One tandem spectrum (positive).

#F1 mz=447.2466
70.0654: 61 "C4H8N+" / 72.0810: 100 "C4H10N+" / 84.0808: 26 "C5H10N+" / 86.0601: 33 "C4H8NO+" / 86.0965: 81 "C5H12N+" / 110.0714: 12 "C5H8N3+" / 116.0708: 21 "C5H10NO2+" / 129.1024: 29 "C6H13N2O+" / 132.0658: 22 "C5H10NO3+" / 143.1181: 23 "C7H15N2O+" / 199.0720: 15 "C8H11N2O4+" / 217.0816: 16 "C8H13N2O5+" / 298.1396: 14 "C13H20N3O5+" / 363.2011: 14 "C17H31O8+"
Call: Ion C19H35N4O8+, likely [M+H]+ of C19H34N4O8; structure open. This scan alone may not settle the call. Confidence 0.77. It comes off at 2.4 min.

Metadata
Organism: Clostridium histolytica
Acquired on: Q Exactive
Preparation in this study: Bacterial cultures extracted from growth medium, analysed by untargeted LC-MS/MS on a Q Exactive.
This injection: material: bacterial culture; time: 72 h; strain: G900142225 | Hathewaya histolytica AO25; treatment: no bile acids (control)
Title: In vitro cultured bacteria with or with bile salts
